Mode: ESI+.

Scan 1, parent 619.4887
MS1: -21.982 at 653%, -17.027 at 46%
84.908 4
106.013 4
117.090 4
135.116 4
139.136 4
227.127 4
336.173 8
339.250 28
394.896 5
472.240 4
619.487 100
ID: Ion formula probably C36H68NaO6+. Observed at 1.7 min. CE 35.

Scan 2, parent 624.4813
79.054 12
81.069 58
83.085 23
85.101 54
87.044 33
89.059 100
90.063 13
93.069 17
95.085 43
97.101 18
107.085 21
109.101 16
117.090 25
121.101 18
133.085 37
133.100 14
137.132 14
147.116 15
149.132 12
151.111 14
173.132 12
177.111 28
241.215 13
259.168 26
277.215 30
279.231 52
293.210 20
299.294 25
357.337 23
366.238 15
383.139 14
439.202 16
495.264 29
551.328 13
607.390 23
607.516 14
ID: The ion is C36H66NO7+. A better scan would help confirm this. The spectrum may be mixed. Observed at 1.7 min. CE 35.

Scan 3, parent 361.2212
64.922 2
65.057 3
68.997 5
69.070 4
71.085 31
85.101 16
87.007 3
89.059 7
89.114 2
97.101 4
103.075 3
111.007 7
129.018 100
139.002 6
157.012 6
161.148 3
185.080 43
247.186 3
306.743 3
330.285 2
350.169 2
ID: Fragments: 185.080 C9H13O4+, 129.018 C5H5O4+, 71.085 C5H11+. [M+H]+ of C18H32O7; best candidate, uncertain: Tributyl citrate, CCCCOC(=O)CC(O)(CC(=O)OCCCC)C(=O)OCCCC. The spectrum may be mixed. Observed at 1.7 min. CE 35.
Possible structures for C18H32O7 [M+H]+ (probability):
- Tributyl citrate, CCCCOC(=O)CC(O)(CC(=O)OCCCC)C(=O)OCCCC, p=0.56
- CCCCCCCCOC(=O)CC(O)(CC(=O)OCCCC)C(=O)O, p=0.17
- 2-(2-dodecoxy-2-oxoethyl)-2-hydroxybutanedioic acid, CCCCCCCCCCCCOC(=O)CC(O)(CC(=O)O)C(=O)O, p=0.07
- tris(2-methylpropyl) 2-hydroxypropane-1,2,3-tricarboxylate, CC(C)COC(=O)CC(O)(CC(=O)OCC(C)C)C(=O)OCC(C)C, p=0.06
- not listed, p=0.14

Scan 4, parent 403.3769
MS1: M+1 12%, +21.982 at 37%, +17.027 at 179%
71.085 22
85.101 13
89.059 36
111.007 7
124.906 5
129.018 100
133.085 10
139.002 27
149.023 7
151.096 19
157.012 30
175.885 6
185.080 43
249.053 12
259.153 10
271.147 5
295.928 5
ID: Assigned ions: 151.096 C6H15O4+, 85.101 C6H13+, 71.085 C5H11+. Ion C24H51O4+, likely [M+H]+ of C24H50O4; structure open. Observed at 1.7 min. CE 35.

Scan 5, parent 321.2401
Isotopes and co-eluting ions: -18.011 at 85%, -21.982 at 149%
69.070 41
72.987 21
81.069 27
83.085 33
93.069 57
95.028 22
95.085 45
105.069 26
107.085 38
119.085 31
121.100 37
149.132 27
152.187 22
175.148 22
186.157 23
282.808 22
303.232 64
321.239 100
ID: Ion formula probably C20H33O3+. A better scan would help confirm this. Observed at 1.7 min. CE 35.

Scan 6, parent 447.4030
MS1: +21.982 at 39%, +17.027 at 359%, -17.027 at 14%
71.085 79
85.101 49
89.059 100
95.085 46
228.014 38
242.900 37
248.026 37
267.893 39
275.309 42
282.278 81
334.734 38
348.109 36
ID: Ion formula probably C26H55O5+. Observed at 1.7 min. CE 35.

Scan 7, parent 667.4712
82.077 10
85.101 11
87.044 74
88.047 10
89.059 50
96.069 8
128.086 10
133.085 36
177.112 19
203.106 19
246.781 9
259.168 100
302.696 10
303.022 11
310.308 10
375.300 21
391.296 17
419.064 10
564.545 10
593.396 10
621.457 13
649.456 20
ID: Reads as multiply charged ion. This ion alone may not settle the call. The spectrum may be mixed. Observed at 1.7 min. CE 35.

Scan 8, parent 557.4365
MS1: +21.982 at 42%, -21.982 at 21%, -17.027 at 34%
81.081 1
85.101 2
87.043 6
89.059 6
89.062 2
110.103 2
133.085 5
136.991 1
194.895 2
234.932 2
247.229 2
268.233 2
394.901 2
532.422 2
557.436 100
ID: No annotation. Observed at 1.7 min. CE 35.

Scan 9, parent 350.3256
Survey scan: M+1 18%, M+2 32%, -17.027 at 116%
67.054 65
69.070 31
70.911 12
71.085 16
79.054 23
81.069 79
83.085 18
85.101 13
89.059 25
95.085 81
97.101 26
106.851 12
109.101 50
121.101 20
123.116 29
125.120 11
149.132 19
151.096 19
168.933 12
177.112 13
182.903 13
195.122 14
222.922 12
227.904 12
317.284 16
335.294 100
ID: The ion is C19H44NO4+. This ion alone may not settle the call. Observed at 1.8 min. CE 35.

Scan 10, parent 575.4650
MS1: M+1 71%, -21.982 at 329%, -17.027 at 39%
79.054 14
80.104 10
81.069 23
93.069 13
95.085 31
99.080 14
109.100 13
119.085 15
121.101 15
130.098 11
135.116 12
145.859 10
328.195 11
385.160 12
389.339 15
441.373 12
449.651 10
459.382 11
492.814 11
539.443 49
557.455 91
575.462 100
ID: Ion formula probably C36H63O5+. Observed at 1.8 min. CE 35.

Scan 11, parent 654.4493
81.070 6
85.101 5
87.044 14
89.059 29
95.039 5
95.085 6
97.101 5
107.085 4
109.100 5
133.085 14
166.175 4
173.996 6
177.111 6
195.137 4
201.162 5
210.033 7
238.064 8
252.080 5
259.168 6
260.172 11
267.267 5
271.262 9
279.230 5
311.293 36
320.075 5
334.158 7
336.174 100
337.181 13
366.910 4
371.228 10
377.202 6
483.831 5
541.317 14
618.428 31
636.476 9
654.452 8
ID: Ion formula probably C43H60NO4+. This spectrum alone may not be enough to confirm it. Observed at 1.8 min. CE 35.

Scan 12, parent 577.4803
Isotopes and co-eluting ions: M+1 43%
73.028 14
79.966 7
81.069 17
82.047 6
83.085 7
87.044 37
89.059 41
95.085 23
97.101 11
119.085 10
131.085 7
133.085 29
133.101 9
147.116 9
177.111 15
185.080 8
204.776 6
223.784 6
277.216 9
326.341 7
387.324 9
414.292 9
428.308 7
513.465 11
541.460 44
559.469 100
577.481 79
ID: Ion formula probably C36H65O5+. A better scan would help confirm this. Observed at 1.8 min. CE 35.

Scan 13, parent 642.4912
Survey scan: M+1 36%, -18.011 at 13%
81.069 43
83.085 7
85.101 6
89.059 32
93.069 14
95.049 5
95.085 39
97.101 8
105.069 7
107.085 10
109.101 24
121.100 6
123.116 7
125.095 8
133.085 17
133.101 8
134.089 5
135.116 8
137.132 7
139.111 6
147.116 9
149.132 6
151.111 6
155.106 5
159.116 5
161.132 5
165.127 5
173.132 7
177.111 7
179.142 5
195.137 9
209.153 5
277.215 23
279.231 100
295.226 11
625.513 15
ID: Ion formula probably C36H68NO8+. A better scan would help confirm this. Observed at 1.8 min. CE 35.

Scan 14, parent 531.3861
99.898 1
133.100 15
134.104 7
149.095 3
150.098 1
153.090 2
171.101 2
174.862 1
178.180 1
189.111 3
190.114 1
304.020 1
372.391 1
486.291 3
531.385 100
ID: Unknown. The spectrum may be mixed. Observed at 1.8 min. CE 35.

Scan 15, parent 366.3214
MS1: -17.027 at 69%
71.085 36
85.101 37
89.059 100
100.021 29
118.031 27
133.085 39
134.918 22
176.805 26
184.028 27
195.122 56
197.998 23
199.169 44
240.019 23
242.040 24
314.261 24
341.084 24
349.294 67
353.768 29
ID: Ion formula probably C19H44NO5+. A better scan would help confirm this. Observed at 1.8 min. CE 35.

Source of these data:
Source: Homo sapiens
Mass spectrometer: Obitrap ID-X Tribrid
Study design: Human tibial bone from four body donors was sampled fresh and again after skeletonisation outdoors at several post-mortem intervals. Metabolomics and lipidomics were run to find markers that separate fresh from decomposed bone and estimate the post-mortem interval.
Sample metadata: decomposition stage: Fresh; clinical group: deceased body donor; method: HILIC, positive ESI, metabolomics; time: 2-10 days (fresh, pre-placement); material: tibial bone
Dataset: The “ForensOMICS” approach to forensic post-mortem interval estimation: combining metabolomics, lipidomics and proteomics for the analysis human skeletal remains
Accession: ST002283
